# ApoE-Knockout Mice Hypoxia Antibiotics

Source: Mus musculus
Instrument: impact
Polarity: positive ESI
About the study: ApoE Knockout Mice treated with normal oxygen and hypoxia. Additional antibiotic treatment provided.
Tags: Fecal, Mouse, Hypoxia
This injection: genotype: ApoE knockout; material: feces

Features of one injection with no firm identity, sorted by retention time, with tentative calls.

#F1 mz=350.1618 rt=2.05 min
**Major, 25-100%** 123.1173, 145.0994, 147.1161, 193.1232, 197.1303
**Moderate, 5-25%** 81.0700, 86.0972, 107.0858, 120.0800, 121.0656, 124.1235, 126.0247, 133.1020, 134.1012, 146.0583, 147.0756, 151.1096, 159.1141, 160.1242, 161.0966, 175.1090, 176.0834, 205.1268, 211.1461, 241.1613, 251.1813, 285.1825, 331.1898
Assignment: Fragments with one fitting formula: 147.1161 C11H15+, 147.0756 C5H11N2O3+, 123.1173 C9H15+, 120.0800 C8H10N+, 107.0858 C8H11+, 86.0972 C5H12N+, 81.0700 C6H9+. Possible markers: 120.0800 (phenylalanine immonium).

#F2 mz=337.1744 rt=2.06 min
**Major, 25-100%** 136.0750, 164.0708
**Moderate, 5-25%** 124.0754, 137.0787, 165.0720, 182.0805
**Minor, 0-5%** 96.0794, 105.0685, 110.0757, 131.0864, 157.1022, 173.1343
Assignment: Tentative composition C17H25N2O5+. (p = 0.54).
Annotated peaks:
- 182.0805 C9H12NO3+
- 164.0708 C9H10NO2+
- 136.0750 C8H10NO+
- 131.0864 C10H11+
- 124.0754 C7H10NO+

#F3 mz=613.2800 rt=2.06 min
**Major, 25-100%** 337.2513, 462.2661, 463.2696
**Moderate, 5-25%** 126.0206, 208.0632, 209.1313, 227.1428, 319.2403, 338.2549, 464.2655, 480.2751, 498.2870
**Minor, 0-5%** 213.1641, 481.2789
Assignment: [M+NH4]+ of C26H45NO10S2; a weak lead is 3-Sulfocholyltaurine, CC(CCC(=O)NCCS(=O)(=O)O)C1CCC2C3C(O)CC4CC(OS(=O)(=O)O)CCC4(C)C3CC(O)C12C or something close to it. Class: Steroids and steroid derivatives. (p = 0.52).
Structure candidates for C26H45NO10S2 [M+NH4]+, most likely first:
- 3-Sulfocholyltaurine, CC(CCC(=O)NCCS(=O)(=O)O)C1CCC2C3C(O)CC4CC(OS(=O)(=O)O)CCC4(C)C3CC(O)C12C 0.28
- CC(CCC(=O)NCCS(=O)(=O)O)C1CCC2C3C(OS(=O)(=O)O)CC4CC(O)CCC4(C)C3CC(O)C12C 0.14
- CC(CCC(=O)NCCS(=O)(=O)O)C1CCC2C3C(O)CC4CC(O)CCC4(C)C3CC(OS(=O)(=O)O)C12C (in silico) 0.03
- something else 0.55
Annotated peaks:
- 227.1428 C16H19O+
- 213.1641 C16H21+
- 208.0632 C7H14NO4S+

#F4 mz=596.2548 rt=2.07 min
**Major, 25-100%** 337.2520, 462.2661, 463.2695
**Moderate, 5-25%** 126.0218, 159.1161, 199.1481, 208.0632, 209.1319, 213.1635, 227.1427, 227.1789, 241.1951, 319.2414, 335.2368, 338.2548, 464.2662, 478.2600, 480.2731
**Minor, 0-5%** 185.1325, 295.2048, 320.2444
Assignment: [M+H]+ of C26H45NO10S2; a weak lead is 3-Sulfocholyltaurine, CC(CCC(=O)NCCS(=O)(=O)O)C1CCC2C3C(O)CC4CC(OS(=O)(=O)O)CCC4(C)C3CC(O)C12C or something close to it. Class: Steroids and steroid derivatives. (p = 0.53).
Structure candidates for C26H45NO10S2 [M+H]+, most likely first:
- 3-Sulfocholyltaurine, CC(CCC(=O)NCCS(=O)(=O)O)C1CCC2C3C(O)CC4CC(OS(=O)(=O)O)CCC4(C)C3CC(O)C12C 0.40
- CC(CCC(=O)NCCS(=O)(=O)O)C1CCC2C3C(OS(=O)(=O)O)CC4CC(O)CCC4(C)C3CC(O)C12C 0.13
- CC(CCC(=O)NCCS(=O)(=O)O)C1CCC2C3C(OS(=O)(=O)O)C(O)C4CC(O)CCC4(C)C3CCC12C 0.06
- something else 0.41
Annotated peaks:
- 337.2520 C24H33O+
- 335.2368 C24H31O+
- 319.2414 C24H31+
- 295.2048 C21H27O+
- 241.1951 C18H25+
- 227.1789 C17H23+
- 227.1427 C16H19O+
- 213.1635 C16H21+
- 209.1319 C16H17+
- 208.0632 C7H14NO4S+
- 199.1481 C15H19+
- 185.1325 C14H17+
- 159.1161 C12H15+
- 126.0218 C2H8NO3S+

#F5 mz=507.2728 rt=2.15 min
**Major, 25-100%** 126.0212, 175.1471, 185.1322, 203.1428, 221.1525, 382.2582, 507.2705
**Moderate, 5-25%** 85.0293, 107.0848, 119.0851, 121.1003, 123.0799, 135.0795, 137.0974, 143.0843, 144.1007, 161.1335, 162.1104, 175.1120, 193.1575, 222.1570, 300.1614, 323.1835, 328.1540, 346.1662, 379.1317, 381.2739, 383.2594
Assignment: Tentative composition C23H43N2O8S+. (p = 0.51).
Annotated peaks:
- 507.2705 precursor
- 382.2582 C21H36NO5+
- 381.2739 C21H37N2O4+
- 346.1662 C16H28NO5S+
- 323.1835 C18H27O5+
- 300.1614 C15H26NO3S+
- 221.1525 C14H21O2+
- 203.1428 C14H19O+
- 185.1322 C14H17+
- 175.1471 C13H19+
- 175.1120 C12H15O+
- 135.0795 C9H11O+
- 123.0799 C8H11O+
- 121.1003 C9H13+
- 119.0851 C9H11+
- 107.0848 C8H11+
- 85.0293 C4H5O2+

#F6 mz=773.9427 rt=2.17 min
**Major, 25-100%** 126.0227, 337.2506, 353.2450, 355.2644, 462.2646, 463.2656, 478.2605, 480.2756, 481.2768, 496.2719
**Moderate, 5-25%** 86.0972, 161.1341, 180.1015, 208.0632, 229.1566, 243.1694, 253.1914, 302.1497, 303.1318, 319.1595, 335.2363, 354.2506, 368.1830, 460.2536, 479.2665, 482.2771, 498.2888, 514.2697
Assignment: Fragments with one fitting formula: 86.0972 C5H12N+.

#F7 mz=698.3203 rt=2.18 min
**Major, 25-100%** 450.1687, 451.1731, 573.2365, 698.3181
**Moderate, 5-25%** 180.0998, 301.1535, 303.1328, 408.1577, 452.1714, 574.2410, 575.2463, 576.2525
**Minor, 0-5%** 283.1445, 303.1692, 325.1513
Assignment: C35H48N5O8S+; most likely C35H47N5O8S as [M+H]+. No structure assigned. (p = 0.73).
Structure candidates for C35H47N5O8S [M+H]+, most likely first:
- C=CC1=C(C)C(Cc2[nH]c(Cc3[nH]c(CC4NC(=O)C(CC)=C4C)c(C)c3CCC(=O)O)c(CCC(=O)NCCS(=O)(=O)O)c2C)NC1=O (in silico) 0.15
- something else 0.85
Annotated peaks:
- 698.3181 precursor
- 576.2525 C32H38N3O5S+
- 574.2410 C33H36NO8+
- 573.2365 C28H37N4O7S+
- 450.1687 C21H28N3O6S+
- 408.1577 C19H26N3O5S+
- 325.1513 C14H21N4O5+
- 303.1692 C17H23N2O3+

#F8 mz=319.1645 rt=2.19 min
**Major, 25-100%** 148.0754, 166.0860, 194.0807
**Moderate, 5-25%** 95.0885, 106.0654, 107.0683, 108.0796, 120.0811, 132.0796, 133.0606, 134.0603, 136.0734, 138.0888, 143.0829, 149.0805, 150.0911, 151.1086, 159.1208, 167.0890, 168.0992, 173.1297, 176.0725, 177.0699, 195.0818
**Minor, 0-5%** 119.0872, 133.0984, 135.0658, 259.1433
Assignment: C17H23N2O4+; most likely C17H22N2O4 as [M+H]+. No structure assigned. (p = 0.84).
Annotated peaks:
- 259.1433 C15H19N2O2+
- 194.0807 C10H12NO3+
- 177.0699 C14H9+
- 166.0860 C9H12NO2+
- 150.0911 C9H12NO+
- 148.0754 C9H10NO+
- 134.0603 C8H8NO+
- 133.0606 C4H9N2O3+
- 120.0811 C8H10N+
- 106.0654 C7H8N+

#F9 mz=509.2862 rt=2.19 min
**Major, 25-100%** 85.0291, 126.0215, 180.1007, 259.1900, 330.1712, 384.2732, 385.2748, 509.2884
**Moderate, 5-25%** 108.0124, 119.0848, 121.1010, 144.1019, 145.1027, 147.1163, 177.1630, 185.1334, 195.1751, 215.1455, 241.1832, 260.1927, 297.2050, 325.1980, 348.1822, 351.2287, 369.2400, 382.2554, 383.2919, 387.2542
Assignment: C23H45N2O8S+; most likely C23H44N2O8S as [M+H]+. No structure assigned. (p = 0.89).
Structure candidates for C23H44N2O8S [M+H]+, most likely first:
- C[N+](C)(C)CC(CC(=O)[O-])OC(=O)CCCCCCCCCCCCC(=O)NCCS(=O)(=O)O (in silico) 0.22
- something else 0.78
Annotated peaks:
- 509.2884 precursor
- 387.2542 C21H39O4S+
- 384.2732 C21H38NO5+
- 383.2919 C21H39N2O4+
- 348.1822 C16H30NO5S+
- 325.1980 C13H29N2O7+
- 297.2050 C17H29O4+
- 259.1900 C14H27O4+
- 241.1832 C17H23N+•
- 215.1455 C12H23OS+
- 195.1751 C13H23O+
- 177.1630 C13H21+
- 147.1163 C11H15+
- 144.1019 C7H14NO2+
- 126.0215 C2H8NO3S+
- 121.1010 C9H13+
- 119.0848 C9H11+
- 85.0291 C4H5O2+

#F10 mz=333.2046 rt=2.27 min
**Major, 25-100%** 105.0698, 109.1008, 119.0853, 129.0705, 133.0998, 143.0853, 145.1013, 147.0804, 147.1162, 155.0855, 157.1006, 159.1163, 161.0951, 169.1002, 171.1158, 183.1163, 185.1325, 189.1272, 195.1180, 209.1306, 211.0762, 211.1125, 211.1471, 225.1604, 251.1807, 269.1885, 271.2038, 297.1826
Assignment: C20H29O4+; most likely C20H28O4 as [M+H]+. No structure assigned. (p = 0.82).
Structure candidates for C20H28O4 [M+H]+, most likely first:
- CC(C)(O)c1ccc2c(c1)C(O)CC1C(C)(C(=O)O)CCCC21C 0.08
- gibberellin A14 aldehyde, C=C1CC23CC1CCC2C1(C)CCC(O)C(C)(C(=O)O)C1C3C=O 0.04
- C=C1CCC2C(C)(CO)C(O)CCC2(C)C1C=CC1=CCOC1=O 0.04
- something else 0.84
Annotated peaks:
- 269.1885 C19H25O+
- 211.1471 C16H19+
- 189.1272 C13H17O+
- 185.1325 C14H17+
- 183.1163 C14H15+
- 171.1158 C13H15+
- 169.1002 C13H13+
- 161.0951 C11H13O+
- 159.1163 C12H15+
- 157.1006 C12H13+
- 155.0855 C12H11+
- 147.1162 C11H15+
- 147.0804 C10H11O+
- 145.1013 C11H13+
- 143.0853 C11H11+
- 129.0705 C10H9+
- 119.0853 C9H11+
- 109.1008 C8H13+
- 105.0698 C8H9+

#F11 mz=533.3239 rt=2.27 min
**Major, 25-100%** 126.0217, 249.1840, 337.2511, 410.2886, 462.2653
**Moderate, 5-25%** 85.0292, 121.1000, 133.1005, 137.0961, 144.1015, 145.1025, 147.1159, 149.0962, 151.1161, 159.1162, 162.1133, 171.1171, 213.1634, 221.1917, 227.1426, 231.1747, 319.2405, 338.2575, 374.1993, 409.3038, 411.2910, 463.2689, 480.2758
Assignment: [M+NH4]+ of C26H45NO7S; probably Taurocholic acid, CC(CCC(=O)NCCS(=O)(=O)O)C1CCC2C3C(O)CC4CC(O)CCC4(C)C3CC(O)C12C or a near isomer. Class: Steroids and steroid derivatives. (p = 0.83).
Structure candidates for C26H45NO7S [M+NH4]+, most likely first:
- Taurocholic acid, CC(CCC(=O)NCCS(=O)(=O)O)C1CCC2C3C(O)CC4CC(O)CCC4(C)C3CC(O)C12C 0.18
- CC(CCC(=O)NCCS(=O)(=O)O)C1CCC2C3(O)CCC4CC(O)CCC4(C)C3CC(O)C12C 0.17
- CC1CC(O)CC2CC(O)C3C(CC(O)C4(C)C(C(C)CCC(=O)NCCS(=O)(=O)O)CCC34)C12 0.05
- CC(CCC(=O)NCCS(=O)(=O)O)C1CCC2(O)C3C(O)CC4CC(O)CCC4(C)C3CCC12C 0.05
- something else 0.55
Annotated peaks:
- 480.2758 C26H42NO5S+
- 462.2653 C26H40NO4S+
- 410.2886 C23H40NO5+
- 374.1993 C18H32NO5S+
- 249.1840 C16H25O2+
- 231.1747 C16H23O+
- 227.1426 C16H19O+
- 213.1634 C16H21+
- 171.1171 C13H15+
- 162.1133 C7H16NO3+
- 159.1162 C12H15+
- 149.0962 C10H13O+
- 147.1159 C11H15+
- 144.1015 C7H14NO2+
- 137.0961 C9H13O+
- 133.1005 C10H13+
- 126.0217 C2H8NO3S+
- 85.0292 C4H5O2+

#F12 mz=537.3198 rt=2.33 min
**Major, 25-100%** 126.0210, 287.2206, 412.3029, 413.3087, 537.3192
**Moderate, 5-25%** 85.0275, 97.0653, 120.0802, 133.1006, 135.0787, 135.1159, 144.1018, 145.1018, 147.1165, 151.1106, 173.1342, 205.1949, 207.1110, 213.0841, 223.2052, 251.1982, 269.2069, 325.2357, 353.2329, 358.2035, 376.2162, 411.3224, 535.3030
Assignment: C25H49N2O8S+; most likely C25H48N2O8S as [M+H]+. No structure assigned. Class: Fatty Acyls. (p = 0.90).
Structure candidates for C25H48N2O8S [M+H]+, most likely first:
- C[N+](C)(C)CC(CC(=O)[O-])OC(=O)CCCCCCCCCCCCCCC(=O)NCCS(=O)(=O)O (in silico) 0.22
- something else 0.78
Annotated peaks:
- 537.3192 precursor
- 411.3224 C23H43N2O4+
- 376.2162 C18H34NO5S+
- 358.2035 C18H32NO4S+
- 353.2329 C20H33O5+
- 325.2357 C19H33O4+
- 287.2206 C16H31O4+
- 223.2052 C15H27O+
- 205.1949 C15H25+
- 147.1165 C11H15+
- 145.1018 C11H13+
- 144.1018 C7H14NO2+
- 135.1159 C10H15+
- 133.1006 C10H13+
- 120.0802 C8H10N+
- 97.0653 C6H9O+
- 85.0275 C4H5O2+

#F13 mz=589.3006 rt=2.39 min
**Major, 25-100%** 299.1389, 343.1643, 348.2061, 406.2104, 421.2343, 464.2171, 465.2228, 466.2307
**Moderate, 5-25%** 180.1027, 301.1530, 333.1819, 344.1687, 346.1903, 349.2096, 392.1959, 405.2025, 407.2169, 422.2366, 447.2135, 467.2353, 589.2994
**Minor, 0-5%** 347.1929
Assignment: C33H41N4O6+; most likely C33H40N4O6 as [M+H]+. No structure assigned. Class: Tetrapyrroles and derivatives. (p = 0.86).
Structure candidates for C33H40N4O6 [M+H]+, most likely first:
- CC=C1C(=CC2=NC(=Cc3[nH]c(CC4NC(=O)C(CC)=C4C)c(C)c3CCC(=O)O)C(CCC(=O)O)=C2C)NC(=O)C1C (in silico) 0.13
- something else 0.87
Annotated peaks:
- 589.2994 precursor
- 464.2171 C26H30N3O5+
- 421.2343 C22H33N2O6+
- 407.2169 C21H31N2O6+
- 406.2104 C24H28N3O3+
- 405.2025 C21H29N2O6+
- 392.1959 C23H26N3O3+
- 348.2061 C22H26N3O+
- 346.1903 C22H24N3O+
- 343.1643 C19H23N2O4+
- 333.1819 C18H25N2O4+
- 301.1530 C17H21N2O3+
- 299.1389 C17H19N2O3+
- 180.1027 C10H14NO2+

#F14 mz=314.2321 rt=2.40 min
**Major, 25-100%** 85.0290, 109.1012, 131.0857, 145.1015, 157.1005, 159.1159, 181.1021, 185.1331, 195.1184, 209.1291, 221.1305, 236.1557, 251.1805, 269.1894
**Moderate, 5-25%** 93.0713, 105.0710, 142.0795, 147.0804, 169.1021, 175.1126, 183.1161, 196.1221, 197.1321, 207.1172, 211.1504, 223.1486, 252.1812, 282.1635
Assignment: The ion is C17H32NO4+. A better scan would help confirm this. Some main peaks are unassigned, so the spectrum may be mixed.

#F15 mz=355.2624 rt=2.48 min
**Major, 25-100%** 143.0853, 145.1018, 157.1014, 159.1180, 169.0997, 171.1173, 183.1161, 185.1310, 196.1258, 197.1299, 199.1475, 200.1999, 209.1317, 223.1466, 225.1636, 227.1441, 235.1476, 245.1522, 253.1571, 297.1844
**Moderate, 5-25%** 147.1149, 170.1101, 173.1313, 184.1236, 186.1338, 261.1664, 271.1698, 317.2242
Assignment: The ion is C24H35O2+. (p = 0.92).
Structure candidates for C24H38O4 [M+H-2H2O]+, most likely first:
- Apocholic acid, CC(CCC(=O)O)C1CCC2=C3CCC4CC(O)CCC4(C)C3CC(O)C21C 0.09
- 3a,7k-chenodeoxy-cholic-acid, CC(CCC(=O)O)C1CCC2C3C(=O)CC4CC(O)CCC4(C)C3CCC12C 0.06
- something else 0.85
Annotated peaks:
- 297.1844 C20H25O2+
- 271.1698 C18H23O2+
- 245.1522 C16H21O2+
- 225.1636 C17H21+
- 209.1317 C16H17+
- 199.1475 C15H19+
- 184.1236 C14H16+•
- 183.1161 C14H15+
- 173.1313 C13H17+
- 171.1173 C13H15+
- 157.1014 C12H13+
- 145.1018 C11H13+
- 143.0853 C11H11+

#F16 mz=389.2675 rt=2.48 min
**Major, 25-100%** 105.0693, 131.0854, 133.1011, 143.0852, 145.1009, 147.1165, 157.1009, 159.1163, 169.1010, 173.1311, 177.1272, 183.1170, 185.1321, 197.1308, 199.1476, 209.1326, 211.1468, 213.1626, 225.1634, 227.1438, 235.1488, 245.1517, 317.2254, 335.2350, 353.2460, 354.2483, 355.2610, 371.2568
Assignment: The ion is C24H37O4+. Class: Steroids and steroid derivatives. (p = 1.00).
Annotated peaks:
- 371.2568 C24H35O3+
- 353.2460 C24H33O2+
- 335.2350 C24H31O+
- 317.2254 C24H29+
- 227.1438 C16H19O+
- 225.1634 C17H21+
- 213.1626 C16H21+
- 209.1326 C16H17+
- 199.1476 C15H19+
- 185.1321 C14H17+
- 183.1170 C14H15+
- 177.1272 C12H17O+
- 169.1010 C13H13+
- 159.1163 C12H15+
- 157.1009 C12H13+
- 147.1165 C11H15+
- 145.1009 C11H13+
- 143.0852 C11H11+
- 133.1011 C10H13+
- 131.0854 C10H11+
- 105.0693 C8H9+

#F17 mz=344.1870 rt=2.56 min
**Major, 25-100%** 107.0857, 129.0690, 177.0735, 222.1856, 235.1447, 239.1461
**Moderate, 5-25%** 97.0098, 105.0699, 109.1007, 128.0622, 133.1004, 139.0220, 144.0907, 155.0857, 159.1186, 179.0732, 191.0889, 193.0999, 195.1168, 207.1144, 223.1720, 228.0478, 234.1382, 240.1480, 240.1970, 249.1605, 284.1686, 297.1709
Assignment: Tentative composition C17H30NO4S+. A better scan would help confirm this. (p = 0.66).
Annotated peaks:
- 284.1686 C15H26NO2S+
- 239.1461 C14H23OS+
- 222.1856 C14H24NO+
- 195.1168 C15H15+
- 179.0732 C7H15O3S+
- 177.0735 C11H13S+
- 155.0857 C12H11+
- 139.0220 C7H7OS+
- 133.1004 C10H13+
- 129.0690 C10H9+
- 128.0622 C10H8+•
- 109.1007 C8H13+
- 107.0857 C8H11+
- 105.0699 C8H9+
- 97.0098 C5H5S+

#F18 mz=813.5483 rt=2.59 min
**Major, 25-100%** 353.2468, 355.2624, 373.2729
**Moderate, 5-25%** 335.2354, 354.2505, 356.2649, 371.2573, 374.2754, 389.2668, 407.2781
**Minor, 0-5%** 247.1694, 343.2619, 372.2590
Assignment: Tentative composition C48H77O10+. A better scan would help confirm this. (p = 0.88).
Structure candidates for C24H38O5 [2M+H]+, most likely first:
- CC(CCC(=O)O)C1CCC2C3C(O)C(=O)C4CC(O)CCC4(C)C3CCC12C 0.11
- something else 0.89
Annotated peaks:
- 407.2781 C24H39O5+
- 389.2668 C24H37O4+
- 373.2729 C24H37O3+
- 371.2573 C24H35O3+
- 355.2624 C24H35O2+
- 353.2468 C24H33O2+
- 343.2619 C23H35O2+
- 335.2354 C24H31O+
- 247.1694 C16H23O2+

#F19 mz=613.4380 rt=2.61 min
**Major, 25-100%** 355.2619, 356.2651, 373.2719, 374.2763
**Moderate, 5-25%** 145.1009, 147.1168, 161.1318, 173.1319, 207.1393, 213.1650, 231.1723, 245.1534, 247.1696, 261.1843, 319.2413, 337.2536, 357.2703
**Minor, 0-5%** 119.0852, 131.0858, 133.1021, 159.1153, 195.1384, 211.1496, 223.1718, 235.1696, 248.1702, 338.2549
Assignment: Fragments with one fitting formula: 173.1319 C13H17+, 161.1318 C12H17+, 147.1168 C11H15+, 145.1009 C11H13+.
